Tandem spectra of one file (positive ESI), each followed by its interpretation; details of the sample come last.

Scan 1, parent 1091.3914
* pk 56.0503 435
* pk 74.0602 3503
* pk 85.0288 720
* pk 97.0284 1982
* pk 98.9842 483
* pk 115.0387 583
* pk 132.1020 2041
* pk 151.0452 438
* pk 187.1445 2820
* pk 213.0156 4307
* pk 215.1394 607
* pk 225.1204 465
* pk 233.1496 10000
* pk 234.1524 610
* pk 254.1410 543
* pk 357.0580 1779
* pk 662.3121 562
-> Small ions: 115.0387 C5H7O3+, 85.0288 C4H5O2+, 74.0602 C3H8NO+. No formula scored well. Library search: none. Observed at 0.9 min.

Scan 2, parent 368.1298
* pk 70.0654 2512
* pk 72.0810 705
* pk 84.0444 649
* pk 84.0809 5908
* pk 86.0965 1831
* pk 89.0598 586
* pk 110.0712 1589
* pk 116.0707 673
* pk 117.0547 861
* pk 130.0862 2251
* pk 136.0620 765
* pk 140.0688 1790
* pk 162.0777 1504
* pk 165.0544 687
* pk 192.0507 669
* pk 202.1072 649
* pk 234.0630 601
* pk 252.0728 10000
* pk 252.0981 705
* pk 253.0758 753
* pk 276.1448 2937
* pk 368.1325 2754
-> Small ions: 117.0547 C5H9O3+, 116.0707 C5H10NO2+, 89.0598 C4H9O2+, 86.0965 C5H12N+, 84.0809 C5H10N+, 84.0444 C4H6NO+, 72.0810 C4H10N+, 70.0654 C4H8N+. No formula scored well. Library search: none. Observed at 0.8 min.

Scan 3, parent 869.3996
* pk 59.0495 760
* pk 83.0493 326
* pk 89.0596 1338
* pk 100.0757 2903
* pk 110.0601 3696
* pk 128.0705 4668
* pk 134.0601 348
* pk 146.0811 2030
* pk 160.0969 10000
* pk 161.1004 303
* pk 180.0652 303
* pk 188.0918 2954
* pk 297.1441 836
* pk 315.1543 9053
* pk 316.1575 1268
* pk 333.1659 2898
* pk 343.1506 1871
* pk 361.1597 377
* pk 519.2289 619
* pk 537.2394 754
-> Small ions: 146.0811 C6H12NO3+, 89.0596 C4H9O2+, 59.0495 C3H7O+. No formula scored well. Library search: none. Observed at 0.8 min.

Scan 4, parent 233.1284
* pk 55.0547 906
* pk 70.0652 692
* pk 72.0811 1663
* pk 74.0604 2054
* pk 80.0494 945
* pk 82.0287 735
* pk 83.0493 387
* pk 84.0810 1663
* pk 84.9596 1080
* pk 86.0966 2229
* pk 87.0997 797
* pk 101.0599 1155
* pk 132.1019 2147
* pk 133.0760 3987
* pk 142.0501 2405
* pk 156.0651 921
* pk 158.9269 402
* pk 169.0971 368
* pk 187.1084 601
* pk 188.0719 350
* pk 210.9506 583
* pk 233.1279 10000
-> Ion C13H17N2O2+, likely [M+H]+ of C13H16N2O2; structure open. Observed at 1.0 min.
Peak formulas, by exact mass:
55.0547: C4H7+ loss of C9H10N2O2
70.0652: C4H8N+ loss of C9H9NO2
72.0811: C4H10N+ loss of C9H7NO2
74.0604: C3H8NO+ loss of C10H9NO
80.0494: C5H6N+ loss of C8H11NO2
82.0287: C4H4NO+ loss of C9H13NO
83.0493: C5H7O+ loss of C8H10N2O
84.0810: C5H10N+ loss of C8H7NO2
86.0966: C5H12N+ loss of C8H5NO2
101.0599: C5H9O2+ loss of C8H8N2
133.0760: C8H9N2+ loss of C5H8O2
169.0971: C8H13N2O2+ loss of C5H4
233.1279: C13H17N2O2+ precursor

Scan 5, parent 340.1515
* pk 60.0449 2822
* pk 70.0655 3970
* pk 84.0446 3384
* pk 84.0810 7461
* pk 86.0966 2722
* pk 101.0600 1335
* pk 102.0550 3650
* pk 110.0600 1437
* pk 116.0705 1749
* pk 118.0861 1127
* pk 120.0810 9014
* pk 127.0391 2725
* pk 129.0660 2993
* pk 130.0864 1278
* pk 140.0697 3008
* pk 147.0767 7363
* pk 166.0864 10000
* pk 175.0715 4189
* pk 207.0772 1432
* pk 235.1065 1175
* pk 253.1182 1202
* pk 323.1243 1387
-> [M+H]+ of C15H21N3O6; a weak lead is Ser-Ser-Phe, NC(CO)C(=O)NC(CO)C(=O)NC(Cc1ccccc1)C(=O)O or something close to it. Observed at 1.0 min.
Chance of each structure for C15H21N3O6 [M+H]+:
Ser-Ser-Phe, NC(CO)C(=O)NC(CO)C(=O)NC(Cc1ccccc1)C(=O)O 58%
other 42%
Peak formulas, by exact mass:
60.0449: C2H6NO+
70.0655: C4H8N+
84.0446: C4H6NO+
84.0810: C5H10N+
86.0966: C5H12N+
101.0600: C5H9O2+
102.0550: C4H8NO2+
110.0600: C6H8NO+
116.0705: C5H10NO2+
118.0861: C5H12NO2+
120.0810: C8H10N+
127.0391: C6H7O3+
129.0660: C5H9N2O2+
130.0864: C6H12NO2+
140.0697: C7H10NO2+
147.0767: C5H11N2O3+ loss of C10H11NO3
166.0864: C9H12NO2+ loss of C6H10N2O4
175.0715: C6H11N2O4+ loss of C9H11NO2
207.0772: C10H11N2O3+ loss of C5H11NO3
235.1065: C12H15N2O3+ loss of C3H7NO3
253.1182: C12H17N2O4+ loss of C3H5NO2
323.1243: C15H19N2O6+ loss of NH3

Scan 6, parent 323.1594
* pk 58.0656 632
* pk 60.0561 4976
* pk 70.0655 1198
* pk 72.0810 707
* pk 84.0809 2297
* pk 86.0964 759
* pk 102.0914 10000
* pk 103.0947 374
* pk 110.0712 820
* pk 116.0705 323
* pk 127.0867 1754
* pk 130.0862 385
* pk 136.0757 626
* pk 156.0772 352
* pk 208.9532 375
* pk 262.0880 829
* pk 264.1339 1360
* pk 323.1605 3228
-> Small ions: 86.0964 C5H12N+, 84.0809 C5H10N+, 72.0810 C4H10N+, 70.0655 C4H8N+, 58.0656 C3H8N+. Candidate ion formulas, none certain: C16H23N2O5+ (score 0.45, explains 82%). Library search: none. Observed at 0.8 min.

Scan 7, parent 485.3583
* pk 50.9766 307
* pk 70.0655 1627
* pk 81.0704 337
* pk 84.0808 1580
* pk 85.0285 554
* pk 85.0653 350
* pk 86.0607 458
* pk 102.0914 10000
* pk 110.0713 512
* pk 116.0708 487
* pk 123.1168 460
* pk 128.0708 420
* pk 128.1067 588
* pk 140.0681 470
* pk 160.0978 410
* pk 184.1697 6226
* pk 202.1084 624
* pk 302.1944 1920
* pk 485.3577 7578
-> Tentatively CC1(C)CC(OC(=O)CCC(=O)OC2CC(C)(C)N(CCO)C(C)(C)C2)CC(C)(C)N1CCO (C26H48N2O6, [M+H]+). Observed at 1.1 min.
Chance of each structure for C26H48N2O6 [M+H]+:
CC1(C)CC(OC(=O)CCC(=O)OC2CC(C)(C)N(CCO)C(C)(C)C2)CC(C)(C)N1CCO 63%
CCON1C(C)(C)CC(OC(=O)CCC(=O)OC2CC(C)(C)N(OCC)C(C)(C)C2)CC1(C)C 5%
other 32%
Peak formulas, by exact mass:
70.0655: C4H8N+
84.0808: C5H10N+
85.0285: C4H5O2+
86.0607: C4H8NO+
102.0914: C5H12NO+
116.0708: C5H10NO2+
123.1168: C9H15+
128.0708: C6H10NO2+
128.1067: C7H14NO+
160.0978: C7H14NO3+
184.1697: C11H22NO+
202.1084: C9H16NO4+
302.1944: C15H28NO5+ loss of C11H21NO
485.3577: C26H49N2O6+ precursor

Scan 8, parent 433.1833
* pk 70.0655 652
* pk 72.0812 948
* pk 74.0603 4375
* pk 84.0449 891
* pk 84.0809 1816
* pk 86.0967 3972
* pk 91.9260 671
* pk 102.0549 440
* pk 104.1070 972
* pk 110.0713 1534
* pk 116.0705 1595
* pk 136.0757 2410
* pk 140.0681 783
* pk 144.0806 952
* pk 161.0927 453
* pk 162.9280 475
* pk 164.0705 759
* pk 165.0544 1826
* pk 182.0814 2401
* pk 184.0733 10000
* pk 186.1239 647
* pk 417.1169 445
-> Small ions: 144.0806 C10H10N+, 116.0705 C5H10NO2+, 104.1070 C5H14NO+, 86.0967 C5H12N+, 84.0809 C5H10N+, 84.0449 C4H6NO+, 74.0603 C3H8NO+, 72.0812 C4H10N+, 70.0655 C4H8N+. No formula scored well. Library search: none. Observed at 1.1 min.

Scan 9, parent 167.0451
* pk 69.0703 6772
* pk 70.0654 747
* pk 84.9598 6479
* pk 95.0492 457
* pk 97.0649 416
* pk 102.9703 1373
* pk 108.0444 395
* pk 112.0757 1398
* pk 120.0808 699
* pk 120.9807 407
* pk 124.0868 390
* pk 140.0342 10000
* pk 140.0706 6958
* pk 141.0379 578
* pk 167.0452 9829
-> Ion C7H7N2O3+, likely [M+H]+ of C7H6N2O3; structure open. Much of the strong signal is not assigned to this ion. Observed at 0.8 min.

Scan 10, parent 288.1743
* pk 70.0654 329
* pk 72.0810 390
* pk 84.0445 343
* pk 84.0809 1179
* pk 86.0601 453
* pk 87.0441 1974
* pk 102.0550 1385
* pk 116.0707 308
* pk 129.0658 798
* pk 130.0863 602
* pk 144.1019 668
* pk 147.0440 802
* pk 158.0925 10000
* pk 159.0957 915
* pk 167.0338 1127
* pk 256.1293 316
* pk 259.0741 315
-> Small ions: 129.0658 C5H9N2O2+, 102.0550 C4H8NO2+, 87.0441 C4H7O2+, 84.0809 C5H10N+. Candidate ion formulas, none certain: C13H26N3O2S+ (score 0.20, explains 88%). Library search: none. Observed at 0.7 min.

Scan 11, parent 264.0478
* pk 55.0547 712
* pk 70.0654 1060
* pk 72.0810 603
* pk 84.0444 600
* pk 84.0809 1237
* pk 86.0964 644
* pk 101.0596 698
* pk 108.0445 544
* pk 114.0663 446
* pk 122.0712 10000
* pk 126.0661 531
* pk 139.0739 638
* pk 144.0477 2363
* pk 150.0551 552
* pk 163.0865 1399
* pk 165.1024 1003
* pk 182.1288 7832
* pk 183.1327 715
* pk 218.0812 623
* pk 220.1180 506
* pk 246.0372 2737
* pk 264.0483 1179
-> Best ion formula, uncertain: C10H11NNaO6+. Observed at 0.7 min.

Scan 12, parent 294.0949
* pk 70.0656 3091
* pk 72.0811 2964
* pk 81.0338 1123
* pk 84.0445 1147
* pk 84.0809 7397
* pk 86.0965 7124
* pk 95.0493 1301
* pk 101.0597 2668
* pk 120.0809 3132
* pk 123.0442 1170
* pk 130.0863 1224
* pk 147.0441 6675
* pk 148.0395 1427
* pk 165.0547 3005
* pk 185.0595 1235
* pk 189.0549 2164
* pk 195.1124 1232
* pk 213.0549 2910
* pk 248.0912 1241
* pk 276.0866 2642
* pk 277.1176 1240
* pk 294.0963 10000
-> Best ion formula, uncertain: C12H17NNaO6+. This ion alone may not settle the call. Observed at 1.2 min.
Peak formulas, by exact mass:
70.0656: C4H8N+
72.0811: C4H10N+
81.0338: C5H5O+
84.0445: C4H6NO+
84.0809: C5H10N+
86.0965: C5H12N+
95.0493: C6H7O+ loss of C6H10NNaO5
101.0597: C5H9O2+ loss of C7H8NNaO4
120.0809: C8H10N+ loss of C4H7NaO6
123.0442: C7H7O2+ loss of C5H10NNaO4
130.0863: C6H12NO2+ loss of C6H5NaO4
147.0441: C9H7O2+ loss of C3H10NNaO4
148.0395: C8H6NO2+ loss of C4H11NaO4
165.0547: C9H9O3+ loss of C3H8NNaO3
189.0549: C11H9O3+ loss of CH8NNaO3
294.0963: C12H17NNaO6+ precursor

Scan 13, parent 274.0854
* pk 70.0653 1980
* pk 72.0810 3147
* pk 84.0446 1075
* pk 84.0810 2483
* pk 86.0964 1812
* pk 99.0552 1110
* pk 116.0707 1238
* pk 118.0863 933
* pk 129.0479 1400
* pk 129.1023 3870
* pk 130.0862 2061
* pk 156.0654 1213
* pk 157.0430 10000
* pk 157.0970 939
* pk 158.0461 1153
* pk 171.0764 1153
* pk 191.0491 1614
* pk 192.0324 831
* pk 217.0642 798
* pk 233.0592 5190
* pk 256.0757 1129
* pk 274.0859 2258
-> Best ion formula, uncertain: C18H12NO2+. A better scan would help confirm this. Observed at 0.9 min.

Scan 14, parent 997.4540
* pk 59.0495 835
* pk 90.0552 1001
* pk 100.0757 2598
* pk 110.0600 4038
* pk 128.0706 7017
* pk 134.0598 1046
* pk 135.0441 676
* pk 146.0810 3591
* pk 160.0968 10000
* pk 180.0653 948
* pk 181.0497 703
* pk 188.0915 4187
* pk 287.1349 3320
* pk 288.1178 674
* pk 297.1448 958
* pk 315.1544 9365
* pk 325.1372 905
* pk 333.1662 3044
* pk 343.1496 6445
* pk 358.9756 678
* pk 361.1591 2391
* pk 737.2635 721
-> Small ions: 146.0810 C6H12NO3+, 90.0552 C3H8NO2+, 59.0495 C3H7O+. No formula scored well. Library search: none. Observed at 0.8 min.

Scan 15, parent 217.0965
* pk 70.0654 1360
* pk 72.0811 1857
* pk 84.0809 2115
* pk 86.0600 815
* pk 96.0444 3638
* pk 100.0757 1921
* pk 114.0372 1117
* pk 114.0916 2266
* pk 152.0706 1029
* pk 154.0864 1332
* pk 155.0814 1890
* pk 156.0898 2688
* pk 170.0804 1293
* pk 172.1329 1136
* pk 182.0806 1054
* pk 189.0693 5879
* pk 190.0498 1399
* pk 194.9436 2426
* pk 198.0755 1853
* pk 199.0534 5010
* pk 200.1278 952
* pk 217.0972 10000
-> Small ions: 86.0600 C4H8NO+, 84.0809 C5H10N+, 72.0811 C4H10N+, 70.0654 C4H8N+. No formula scored well. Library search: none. Observed at 0.7 min.

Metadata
Organism: Mus musculus
MS platform: Q Exactive
Study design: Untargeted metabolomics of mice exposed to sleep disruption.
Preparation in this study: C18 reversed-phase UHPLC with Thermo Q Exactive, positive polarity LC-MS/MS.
Treatment: sleep disruption (group not specified)
Method: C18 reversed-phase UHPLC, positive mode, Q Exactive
Strain: C57BL/6N
Data set: ONR MouseStudy
Tags: Sleep disruption
Accession: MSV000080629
